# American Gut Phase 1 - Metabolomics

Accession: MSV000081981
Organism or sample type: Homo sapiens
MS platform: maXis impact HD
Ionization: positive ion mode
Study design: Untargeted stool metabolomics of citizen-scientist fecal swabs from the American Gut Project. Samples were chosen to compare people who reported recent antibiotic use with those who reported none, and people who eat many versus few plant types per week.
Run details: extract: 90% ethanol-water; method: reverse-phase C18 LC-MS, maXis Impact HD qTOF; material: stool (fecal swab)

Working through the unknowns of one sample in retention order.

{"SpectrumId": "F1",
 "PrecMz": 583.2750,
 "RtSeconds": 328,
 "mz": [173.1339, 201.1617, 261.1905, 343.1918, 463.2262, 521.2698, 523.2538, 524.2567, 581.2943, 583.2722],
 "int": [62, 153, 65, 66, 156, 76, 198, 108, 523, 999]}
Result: Ion formula probably C27H44NaO12+. This scan alone may not settle the call.

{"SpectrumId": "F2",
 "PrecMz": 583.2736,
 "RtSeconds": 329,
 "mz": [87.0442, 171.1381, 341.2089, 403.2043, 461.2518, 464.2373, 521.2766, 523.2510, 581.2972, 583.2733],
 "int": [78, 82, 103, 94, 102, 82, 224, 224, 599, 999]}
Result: Ion formula probably C27H44NaO12+. This scan alone may not settle the call.

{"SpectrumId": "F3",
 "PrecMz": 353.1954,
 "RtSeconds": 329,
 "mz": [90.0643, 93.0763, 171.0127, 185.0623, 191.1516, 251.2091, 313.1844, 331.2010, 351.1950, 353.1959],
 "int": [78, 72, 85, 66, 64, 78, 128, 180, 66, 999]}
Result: Ion formula probably C17H30NaO6+. This scan alone may not settle the call.

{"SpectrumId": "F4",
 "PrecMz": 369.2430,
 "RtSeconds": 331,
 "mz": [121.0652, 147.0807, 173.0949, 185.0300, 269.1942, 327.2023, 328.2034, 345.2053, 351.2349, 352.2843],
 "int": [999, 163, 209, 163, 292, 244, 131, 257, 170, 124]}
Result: The ion is C24H33O3+.

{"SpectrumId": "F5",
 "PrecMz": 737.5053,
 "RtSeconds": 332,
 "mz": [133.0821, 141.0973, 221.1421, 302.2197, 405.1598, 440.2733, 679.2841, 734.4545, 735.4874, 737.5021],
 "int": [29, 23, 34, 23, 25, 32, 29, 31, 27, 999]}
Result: The ion is C36H74NaO13+. This ion alone may not settle the call.

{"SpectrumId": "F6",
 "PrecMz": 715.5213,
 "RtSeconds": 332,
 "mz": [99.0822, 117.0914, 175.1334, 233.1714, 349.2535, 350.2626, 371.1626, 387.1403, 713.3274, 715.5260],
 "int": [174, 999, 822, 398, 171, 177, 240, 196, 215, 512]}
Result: [M+H]+ of C36H74O13, probably PPG (12), CC(O)COC(C)COC(C)COC(C)COC(C)COC(C)COC(C)COC(C)COC(C)COC(C)COC(C)COC(C)CO.

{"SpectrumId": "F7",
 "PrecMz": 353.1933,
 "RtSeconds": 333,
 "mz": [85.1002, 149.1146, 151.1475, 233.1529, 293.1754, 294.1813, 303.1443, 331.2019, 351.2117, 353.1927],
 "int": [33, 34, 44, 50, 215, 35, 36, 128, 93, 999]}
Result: The ion is C17H30NaO6+. This scan alone may not settle the call.

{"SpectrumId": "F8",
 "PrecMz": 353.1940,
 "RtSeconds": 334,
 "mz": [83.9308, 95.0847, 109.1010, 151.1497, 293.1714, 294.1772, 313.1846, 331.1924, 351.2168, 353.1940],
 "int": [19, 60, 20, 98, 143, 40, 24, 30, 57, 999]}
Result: The ion is C17H30NaO6+. This scan alone may not settle the call.

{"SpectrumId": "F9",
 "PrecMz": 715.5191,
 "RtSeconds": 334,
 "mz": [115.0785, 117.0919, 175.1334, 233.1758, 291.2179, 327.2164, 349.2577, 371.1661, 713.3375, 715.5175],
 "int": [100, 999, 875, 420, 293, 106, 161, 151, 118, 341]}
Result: Tentatively PPG (12), CC(O)COC(C)COC(C)COC(C)COC(C)COC(C)COC(C)COC(C)COC(C)COC(C)COC(C)COC(C)CO (C36H74O13, [M+H]+). Likely class: Organooxygen compounds.
Structure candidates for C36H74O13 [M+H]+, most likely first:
PPG (12), CC(O)COC(C)COC(C)COC(C)COC(C)COC(C)COC(C)COC(C)COC(C)COC(C)COC(C)COC(C)CO (0.69)
none of these (0.31)
Annotated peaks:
715.5175 = precursor
327.2164 = C18H31O5+
291.2179 = C15H31O5+
233.1758 = C12H25O4+
175.1334 = C9H19O3+
117.0919 = C6H13O2+

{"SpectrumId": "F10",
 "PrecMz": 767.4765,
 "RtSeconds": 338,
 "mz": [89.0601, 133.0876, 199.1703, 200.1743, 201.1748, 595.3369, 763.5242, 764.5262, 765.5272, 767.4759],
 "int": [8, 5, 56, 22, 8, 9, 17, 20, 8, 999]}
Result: Tentatively CCCCCCCCCC(=O)OCCOCCOCCOCCOCCOCCOCCOCCOCCOCCOCCOCCOCCO (C36H72O15, [M+Na]+).

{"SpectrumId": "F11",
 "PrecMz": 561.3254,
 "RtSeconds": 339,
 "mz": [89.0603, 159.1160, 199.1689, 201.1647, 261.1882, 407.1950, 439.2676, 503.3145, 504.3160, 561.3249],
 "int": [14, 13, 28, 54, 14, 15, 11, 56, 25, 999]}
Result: The ion is C26H50NaO11+. This scan alone may not settle the call.

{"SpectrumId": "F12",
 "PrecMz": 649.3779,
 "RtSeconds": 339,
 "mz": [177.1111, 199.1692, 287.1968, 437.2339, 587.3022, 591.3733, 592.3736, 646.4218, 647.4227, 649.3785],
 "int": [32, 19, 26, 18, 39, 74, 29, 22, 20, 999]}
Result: Ion formula probably C30H58NaO13+. This scan alone may not settle the call.

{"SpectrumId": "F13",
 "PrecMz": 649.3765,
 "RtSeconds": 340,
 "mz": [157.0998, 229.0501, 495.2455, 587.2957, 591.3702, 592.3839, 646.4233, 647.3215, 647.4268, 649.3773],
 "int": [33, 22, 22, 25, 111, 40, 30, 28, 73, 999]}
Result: Ion formula probably C30H58NaO13+. This scan alone may not settle the call.

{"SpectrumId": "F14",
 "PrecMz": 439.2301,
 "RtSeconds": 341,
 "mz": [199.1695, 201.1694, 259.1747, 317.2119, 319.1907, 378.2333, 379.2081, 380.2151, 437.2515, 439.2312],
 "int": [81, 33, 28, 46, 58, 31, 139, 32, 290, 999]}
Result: Ion formula probably C21H36NaO8+. This scan alone may not settle the call.

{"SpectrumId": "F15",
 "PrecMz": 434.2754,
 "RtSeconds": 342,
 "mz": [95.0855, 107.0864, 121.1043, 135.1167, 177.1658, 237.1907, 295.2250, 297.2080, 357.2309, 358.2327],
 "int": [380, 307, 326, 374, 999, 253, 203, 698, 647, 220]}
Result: The ion is C21H40NO8+. This scan alone may not settle the call.

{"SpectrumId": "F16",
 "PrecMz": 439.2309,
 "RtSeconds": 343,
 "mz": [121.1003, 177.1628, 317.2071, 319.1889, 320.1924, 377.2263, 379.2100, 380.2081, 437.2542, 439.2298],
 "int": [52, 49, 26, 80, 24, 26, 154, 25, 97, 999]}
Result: Ion formula probably C21H36NaO8+. This scan alone may not settle the call.
Annotated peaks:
439.2298 = precursor
379.2100 = C19H32NaO6+
319.1889 = C17H28NaO4+

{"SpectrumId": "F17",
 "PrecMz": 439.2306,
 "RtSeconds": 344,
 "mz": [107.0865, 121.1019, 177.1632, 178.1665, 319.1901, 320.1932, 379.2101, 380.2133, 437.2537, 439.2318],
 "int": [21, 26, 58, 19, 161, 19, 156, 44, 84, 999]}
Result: Ion formula probably C21H36NaO8+. This scan alone may not settle the call.
Annotated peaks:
439.2318 = precursor
379.2101 = C19H32NaO6+
319.1901 = C19H27O4+
177.1632 = C13H21+
121.1019 = C9H13+
107.0865 = C8H11+

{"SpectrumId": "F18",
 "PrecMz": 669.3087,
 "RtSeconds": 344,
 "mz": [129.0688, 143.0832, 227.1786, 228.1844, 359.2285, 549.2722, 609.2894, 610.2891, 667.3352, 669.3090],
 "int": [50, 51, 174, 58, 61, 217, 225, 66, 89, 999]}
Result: Ion formula probably C31H50NaO14+.

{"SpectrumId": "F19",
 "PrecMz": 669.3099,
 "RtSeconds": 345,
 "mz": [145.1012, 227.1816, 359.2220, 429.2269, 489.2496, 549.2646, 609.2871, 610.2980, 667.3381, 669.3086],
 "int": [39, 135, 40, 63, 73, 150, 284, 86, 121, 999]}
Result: Ion formula probably C31H50NaO14+. This scan alone may not settle the call.

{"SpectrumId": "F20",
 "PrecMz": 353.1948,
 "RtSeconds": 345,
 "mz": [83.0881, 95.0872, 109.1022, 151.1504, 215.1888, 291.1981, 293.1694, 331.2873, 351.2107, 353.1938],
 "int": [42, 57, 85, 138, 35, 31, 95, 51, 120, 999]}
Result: Ion formula probably C17H30NaO6+. This scan alone may not settle the call.

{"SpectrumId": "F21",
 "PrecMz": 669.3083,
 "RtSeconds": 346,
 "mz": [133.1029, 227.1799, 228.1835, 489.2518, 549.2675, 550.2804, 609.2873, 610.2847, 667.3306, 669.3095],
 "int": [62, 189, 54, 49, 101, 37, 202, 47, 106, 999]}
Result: Ion formula probably C31H50NaO14+.

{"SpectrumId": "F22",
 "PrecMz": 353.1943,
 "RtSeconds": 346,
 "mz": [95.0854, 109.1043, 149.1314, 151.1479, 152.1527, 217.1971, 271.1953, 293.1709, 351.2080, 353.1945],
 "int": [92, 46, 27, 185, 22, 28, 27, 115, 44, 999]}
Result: Ion formula probably C17H30NaO6+.
Annotated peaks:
353.1945 = precursor
151.1479 = C11H19+
95.0854 = C7H11+

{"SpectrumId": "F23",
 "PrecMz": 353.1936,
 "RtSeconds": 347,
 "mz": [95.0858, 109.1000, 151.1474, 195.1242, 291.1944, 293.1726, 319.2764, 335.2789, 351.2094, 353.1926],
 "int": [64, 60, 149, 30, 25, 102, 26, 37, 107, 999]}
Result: Ion formula probably C17H30NaO6+. This scan alone may not settle the call.

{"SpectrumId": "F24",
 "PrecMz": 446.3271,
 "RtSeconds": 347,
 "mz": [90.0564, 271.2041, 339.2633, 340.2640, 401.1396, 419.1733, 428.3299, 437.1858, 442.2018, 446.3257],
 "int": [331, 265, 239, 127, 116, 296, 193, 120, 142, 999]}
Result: Ion formula probably C27H44NO4+.

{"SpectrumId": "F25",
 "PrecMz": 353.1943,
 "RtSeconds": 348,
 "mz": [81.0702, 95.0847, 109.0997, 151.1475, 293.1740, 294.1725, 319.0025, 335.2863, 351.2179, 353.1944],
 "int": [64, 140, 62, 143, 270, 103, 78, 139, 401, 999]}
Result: Ion formula probably C17H30NaO6+.

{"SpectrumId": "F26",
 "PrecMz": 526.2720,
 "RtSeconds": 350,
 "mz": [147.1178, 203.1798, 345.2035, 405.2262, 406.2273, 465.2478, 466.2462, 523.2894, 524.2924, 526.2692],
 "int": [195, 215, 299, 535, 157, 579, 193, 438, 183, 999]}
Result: Small ions: 147.1178 C11H15+.

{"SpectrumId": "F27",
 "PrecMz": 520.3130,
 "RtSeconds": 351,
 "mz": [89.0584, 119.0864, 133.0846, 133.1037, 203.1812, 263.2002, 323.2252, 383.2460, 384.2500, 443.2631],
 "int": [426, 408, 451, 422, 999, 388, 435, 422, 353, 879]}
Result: The ion is C25H46NO10+. This scan alone may not settle the call.

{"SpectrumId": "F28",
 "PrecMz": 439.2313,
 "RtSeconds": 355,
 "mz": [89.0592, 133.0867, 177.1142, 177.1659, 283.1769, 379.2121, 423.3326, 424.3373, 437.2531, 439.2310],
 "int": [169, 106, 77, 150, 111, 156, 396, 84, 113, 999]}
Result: Ion C21H36NaO8+, likely [M+Na]+ of C21H36O8; structure open.

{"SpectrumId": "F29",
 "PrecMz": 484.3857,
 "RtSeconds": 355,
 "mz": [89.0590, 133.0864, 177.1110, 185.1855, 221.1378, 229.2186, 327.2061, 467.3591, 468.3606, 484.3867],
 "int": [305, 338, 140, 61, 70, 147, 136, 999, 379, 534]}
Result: Ion formula probably C24H54NO8+. This scan alone may not settle the call.
Structure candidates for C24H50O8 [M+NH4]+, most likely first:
CCCCCCCCCCOCCOCCOCCOCCOCCOCCOCCO (0.27)
CCCCCCCCCCC(O)COCCOCCOCCOCCOCCOCCO (0.04)
none of these (0.69)
Annotated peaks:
484.3867 = precursor
467.3591 = C24H51O8+
89.0590 = C4H9O2+

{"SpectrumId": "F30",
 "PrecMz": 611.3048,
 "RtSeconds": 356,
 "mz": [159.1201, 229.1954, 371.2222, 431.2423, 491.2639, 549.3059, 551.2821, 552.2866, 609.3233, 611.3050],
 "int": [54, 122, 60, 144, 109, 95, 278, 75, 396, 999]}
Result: Ion formula probably C29H48NaO12+. This scan alone may not settle the call.
Annotated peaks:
611.3050 = precursor
551.2821 = C27H44NaO10+
549.3059 = C28H46NaO9+
431.2423 = C23H36NaO6+
229.1954 = C17H25+
